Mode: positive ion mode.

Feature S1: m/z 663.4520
495.2638 100 C30H40O4P+
551.3265 94 C34H48O4P+
607.3892 33 C38H56O4P+ (C4H8 lost)
439.2019 13 C26H32O4P+
663.4455 3 C42H64O4P+ (precursor)
Result: Likely Tris(2,4-di-tert-butylphenyl)phosphate, CC(C)(C)c1ccc(OP(=O)(Oc2ccc(C(C)(C)C)cc2C(C)(C)C)Oc2ccc(C(C)(C)C)cc2C(C)(C)C)c(C(C)(C)C)c1 or a close isomer (C42H63O4P, [M+H]+). Likely class: Organic phosphoric acids and derivatives. Retention 3567 s.
Ranked candidates for C42H63O4P [M+H]+: Tris(2,4-di-tert-butylphenyl)phosphate, CC(C)(C)c1ccc(OP(=O)(Oc2ccc(C(C)(C)C)cc2C(C)(C)C)Oc2ccc(C(C)(C)C)cc2C(C)(C)C)c(C(C)(C)C)c1, p=0.40; tris(3,5-ditert-butylphenyl) phosphate, CC(C)(C)c1cc(OP(=O)(Oc2cc(C(C)(C)C)cc(C(C)(C)C)c2)Oc2cc(C(C)(C)C)cc(C(C)(C)C)c2)cc(C(C)(C)C)c1, p=0.04; other, p=0.56

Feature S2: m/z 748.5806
184.0435 100
364.2772 54
385.2980 21
283.2279 15
255.2103 12 C19H27+
730.6305 11
311.3102 8
227.1677 4
731.7347 2
365.0112 2
Result: Best ion formula, uncertain: C41H83NO8P+. Likely class: Glycerophospholipids. A better scan would help confirm this. Retention 3441 s.

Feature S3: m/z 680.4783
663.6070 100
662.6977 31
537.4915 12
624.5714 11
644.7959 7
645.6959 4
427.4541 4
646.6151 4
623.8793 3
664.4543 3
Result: Ion formula C42H67NO4P+; adduct and structure open. This ion alone may not settle the call. Much of the strong signal is not assigned to this ion. Retention 3632 s.

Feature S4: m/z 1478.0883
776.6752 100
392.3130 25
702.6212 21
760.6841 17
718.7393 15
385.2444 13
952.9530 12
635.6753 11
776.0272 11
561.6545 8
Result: Ion formula C82H156N2NaO14P2+; adduct and structure open. This ion alone may not settle the call. Much of the strong signal is not assigned to this ion. Retention 3541 s.

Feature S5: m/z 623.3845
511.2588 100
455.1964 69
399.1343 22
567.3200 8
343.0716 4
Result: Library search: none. Tentative formulas, best first: C38H56O5P+ (score 0.13, explains 100%). Retention 3560 s.

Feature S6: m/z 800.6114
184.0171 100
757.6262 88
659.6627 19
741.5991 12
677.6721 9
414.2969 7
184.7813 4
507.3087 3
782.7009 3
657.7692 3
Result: Best ion formula, uncertain: C45H87NO8P+. A better scan would help confirm this. Retention 3589 s.

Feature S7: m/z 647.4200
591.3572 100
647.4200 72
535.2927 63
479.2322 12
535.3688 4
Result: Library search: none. Tentative formulas, best first: C30H63O14+ (score 0.39, explains 92%). Neutral losses: C4H8 to 591.3572. Retention 3514 s.

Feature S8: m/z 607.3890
495.2639 100 C30H40O4P+
551.3270 33 C34H48O4P+ (C4H8 lost)
439.2021 24 C26H32O4P+
607.3892 3 C38H56O4P+ (precursor)
383.1397 2
Result: Likely formula C38H55O4P ([M+H]+, ion C38H56O4P+). Likely class: Organic phosphoric acids and derivatives. Retention 3573 s.
Ranked candidates for C38H55O4P [M+H]+: CC(C)(C)c1ccc(OP(=O)(Oc2ccc(C(C)(C)C)cc2C(C)(C)C)Oc2ccc(C(C)(C)C)cc2C(C)(C)C)cc1 (in silico), p=0.16; (2-tert-butylphenyl) bis(2,4-ditert-butylphenyl) phosphate, CC(C)(C)c1ccc(OP(=O)(Oc2ccccc2C(C)(C)C)Oc2ccc(C(C)(C)C)cc2C(C)(C)C)c(C(C)(C)C)c1, p=0.04; other, p=0.80

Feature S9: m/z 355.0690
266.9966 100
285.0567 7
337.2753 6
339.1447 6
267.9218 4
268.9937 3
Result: Likely siloxane background ion. A better scan would help confirm this. Retention 3566 s.

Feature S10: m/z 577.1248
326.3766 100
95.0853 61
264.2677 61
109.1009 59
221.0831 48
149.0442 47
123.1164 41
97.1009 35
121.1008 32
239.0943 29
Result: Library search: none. No confident formula. By mass alone: 123.1164 C9H15+, 121.1008 C9H13+, 109.1009 C8H13+, 97.1009 C7H13+, 95.0853 C7H11+. Retention 3564 s.

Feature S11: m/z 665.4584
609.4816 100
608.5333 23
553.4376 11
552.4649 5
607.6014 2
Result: Best ion formula, uncertain: C42H64O4P+. What was isolated is the M+2 isotope of that ion. Retention 3572 s.

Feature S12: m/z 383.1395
327.0777 100 C18H16O4P+ (C4H8 lost)
383.1398 17 C22H24O4P+ (precursor)
328.0811 15
Result: Likely formula C22H23O4P ([M+H]+, ion C22H24O4P+). A better scan would help confirm this. Retention 3588 s.
Ranked candidates for C22H23O4P [M+H]+: (2-tert-butylphenyl) diphenyl phosphate, CC(C)(C)c1ccccc1OP(=O)(Oc1ccccc1)Oc1ccccc1, p=0.28; (4-tert-butylphenyl) diphenyl phosphate, CC(C)(C)c1ccc(OP(=O)(Oc2ccccc2)Oc2ccccc2)cc1, p=0.20; other, p=0.52

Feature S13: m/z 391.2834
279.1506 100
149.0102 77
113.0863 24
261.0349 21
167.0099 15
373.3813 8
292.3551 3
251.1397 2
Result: Best ion formula, uncertain: C24H39O4+. A better scan would help confirm this. Much of the strong signal is not assigned to this ion. Retention 3520 s.

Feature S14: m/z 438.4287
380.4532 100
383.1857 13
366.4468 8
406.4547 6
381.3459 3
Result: Best ion formula, uncertain: C28H56NO2+. A better scan would help confirm this. Much of the strong signal is not assigned to this ion. Retention 3620 s.

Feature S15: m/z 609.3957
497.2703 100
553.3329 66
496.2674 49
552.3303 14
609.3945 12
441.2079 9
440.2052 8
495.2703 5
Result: Best ion formula, uncertain: C38H56O4P+. What was isolated is the M+2 isotope of that ion. Retention 3582 s.

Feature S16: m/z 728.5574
390.3539 100 C22H48NO4+
339.3745 22
710.6831 14
587.6376 3
391.2656 3
Result: Likely the lipid PE 36:1 (C41H80NO8P, [M+H-H2O]+). Retention 3546 s.

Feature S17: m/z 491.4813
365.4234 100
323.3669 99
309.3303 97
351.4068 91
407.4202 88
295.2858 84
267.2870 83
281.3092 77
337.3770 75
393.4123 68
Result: Best ion formula, uncertain: C33H63O2+. A better scan would help confirm this. Much of the strong signal is not assigned to this ion. Retention 3522 s.

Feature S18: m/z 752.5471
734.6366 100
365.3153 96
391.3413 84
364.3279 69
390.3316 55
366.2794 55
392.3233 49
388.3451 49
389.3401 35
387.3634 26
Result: Best ion formula, uncertain: C43H77NO7P+. What was isolated is the M+2 isotope of that ion. Retention 3422 s.

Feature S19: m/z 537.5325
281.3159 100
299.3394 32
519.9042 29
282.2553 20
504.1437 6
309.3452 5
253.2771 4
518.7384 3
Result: Ion formula C34H69N2O2+; adduct and structure open. A better scan would help confirm this. Much of the strong signal is not assigned to this ion. Retention 3494 s.

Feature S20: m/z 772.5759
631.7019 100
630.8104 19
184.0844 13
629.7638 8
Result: Best ion formula, uncertain: C43H81NO8P+. What was isolated is the M+2 isotope of that ion. Retention 3530 s.

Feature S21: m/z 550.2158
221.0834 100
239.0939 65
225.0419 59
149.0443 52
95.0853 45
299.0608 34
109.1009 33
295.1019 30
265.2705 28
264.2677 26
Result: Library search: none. No confident formula. By mass alone: 109.1009 C8H13+, 95.0853 C7H11+. Retention 3568 s.

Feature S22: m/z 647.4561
535.3317 100 C34H48O3P+
479.2696 19 C30H40O3P+
591.3941 17 C38H56O3P+ (C4H8 lost)
Result: Likely Irgafos 168, CC(C)(C)c1ccc(OP(Oc2ccc(C(C)(C)C)cc2C(C)(C)C)Oc2ccc(C(C)(C)C)cc2C(C)(C)C)c(C(C)(C)C)c1 or a close isomer (C42H63O3P, [M+H]+). Likely class: Benzene and substituted derivatives. Retention 3441 s.
Ranked candidates for C42H63O3P [M+H]+: Irgafos 168, CC(C)(C)c1ccc(OP(Oc2ccc(C(C)(C)C)cc2C(C)(C)C)Oc2ccc(C(C)(C)C)cc2C(C)(C)C)c(C(C)(C)C)c1, p=0.41; other, p=0.59

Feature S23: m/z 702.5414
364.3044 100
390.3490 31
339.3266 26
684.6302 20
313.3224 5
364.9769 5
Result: Best ion formula, uncertain: C39H77NO7P+. A better scan would help confirm this. Retention 3518 s.

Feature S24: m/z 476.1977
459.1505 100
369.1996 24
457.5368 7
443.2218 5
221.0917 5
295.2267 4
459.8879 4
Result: Likely siloxane background ion. A better scan would help confirm this. Retention 3390 s.

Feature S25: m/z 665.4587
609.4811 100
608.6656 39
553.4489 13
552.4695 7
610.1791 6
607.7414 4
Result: Ion formula C42H64O4P+; adduct and structure open. What was isolated is the M+2 isotope of that ion. Retention 3635 s.

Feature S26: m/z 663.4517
495.2636 100 C30H40O4P+
551.3263 77 C34H48O4P+
607.3887 23 C38H56O4P+ (C4H8 lost)
439.2018 13 C26H32O4P+
663.4506 2 C42H64O4P+ (precursor)
Result: Likely Tris(2,4-di-tert-butylphenyl)phosphate, CC(C)(C)c1ccc(OP(=O)(Oc2ccc(C(C)(C)C)cc2C(C)(C)C)Oc2ccc(C(C)(C)C)cc2C(C)(C)C)c(C(C)(C)C)c1 or a close isomer (C42H63O4P, [M+H]+). Likely class: Organic phosphoric acids and derivatives. Retention 3631 s.
Ranked candidates for C42H63O4P [M+H]+: Tris(2,4-di-tert-butylphenyl)phosphate, CC(C)(C)c1ccc(OP(=O)(Oc2ccc(C(C)(C)C)cc2C(C)(C)C)Oc2ccc(C(C)(C)C)cc2C(C)(C)C)c(C(C)(C)C)c1, p=0.40; tris(3,5-ditert-butylphenyl) phosphate, CC(C)(C)c1cc(OP(=O)(Oc2cc(C(C)(C)C)cc(C(C)(C)C)c2)Oc2cc(C(C)(C)C)cc(C(C)(C)C)c2)cc(C(C)(C)C)c1, p=0.04; other, p=0.56

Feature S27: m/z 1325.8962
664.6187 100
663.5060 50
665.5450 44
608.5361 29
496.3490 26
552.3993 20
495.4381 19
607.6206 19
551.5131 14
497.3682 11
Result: Best ion formula, uncertain: C84H127O8P2+. This ion alone may not settle the call. Much of the strong signal is not assigned to this ion. Retention 3581 s.

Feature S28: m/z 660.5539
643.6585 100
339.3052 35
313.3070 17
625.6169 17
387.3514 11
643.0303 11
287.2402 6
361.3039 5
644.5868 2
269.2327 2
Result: Ion formula C41H74NO5+; adduct and structure open. A better scan would help confirm this. Much of the strong signal is not assigned to this ion. Retention 3620 s.

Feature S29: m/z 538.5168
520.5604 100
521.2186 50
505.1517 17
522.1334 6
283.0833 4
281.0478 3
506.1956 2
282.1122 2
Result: Best ion formula, uncertain: C34H68NO3+. A better scan would help confirm this. Much of the strong signal is not assigned to this ion. Retention 3426 s.

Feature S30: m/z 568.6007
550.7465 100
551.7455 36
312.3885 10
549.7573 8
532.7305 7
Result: Ion formula C37H78NO2+; adduct and structure open. A better scan would help confirm this. Retention 3511 s.

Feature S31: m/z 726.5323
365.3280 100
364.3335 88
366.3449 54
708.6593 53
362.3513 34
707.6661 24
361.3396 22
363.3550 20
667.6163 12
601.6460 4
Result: Best ion formula, uncertain: C41H75NO7P+. What was isolated is the M+2 isotope of that ion. Retention 3403 s.

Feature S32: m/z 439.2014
327.0779 100 C18H16O4P+
383.1401 61 C22H24O4P+ (C4H8 lost)
328.0814 15
439.2029 13 C26H32O4P+ (precursor)
384.1436 12
Result: Likely formula C26H31O4P ([M+H]+, ion C26H32O4P+). Retention 3582 s.
Ranked candidates for C26H31O4P [M+H]+: bis(4-tert-butylphenyl) phenyl phosphate, CC(C)(C)c1ccc(OP(=O)(Oc2ccccc2)Oc2ccc(C(C)(C)C)cc2)cc1, p=0.30; bis(2-tert-butylphenyl) phenyl phosphate, CC(C)(C)c1ccccc1OP(=O)(Oc1ccccc1)Oc1ccccc1C(C)(C)C, p=0.12; (2,4-ditert-butylphenyl) diphenyl phosphate, CC(C)(C)c1ccc(OP(=O)(Oc2ccccc2)Oc2ccccc2)c(C(C)(C)C)c1, p=0.03; other, p=0.55

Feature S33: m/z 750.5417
184.0726 100 C5H15NO4P+
185.0762 24
387.2878 20 C25H39O3+
359.2569 20 C23H35O3+
392.2908 9
186.0770 9
294.3141 7 C20H40N+
119.0852 6 C9H11+
95.0853 6 C7H11+
361.2722 6 C23H37O3+
Result: Best ion formula, uncertain: C43H77NO7P+. Likely class: Glycerophospholipids. Retention 3488 s.

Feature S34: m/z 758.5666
184.0726 100 C5H15NO4P+
294.3143 28 C20H40N+
617.5469 9 C40H73O4+
Result: Best ion formula, uncertain: C42H81NO8P+. A better scan would help confirm this. Retention 3551 s.

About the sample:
Organism: Homo sapiens
Mass spectrometer: LTQ Orbitrap Velos
Time: 0 h
Treatment: mock infection (control)
Material: primary lung fibroblasts
Method: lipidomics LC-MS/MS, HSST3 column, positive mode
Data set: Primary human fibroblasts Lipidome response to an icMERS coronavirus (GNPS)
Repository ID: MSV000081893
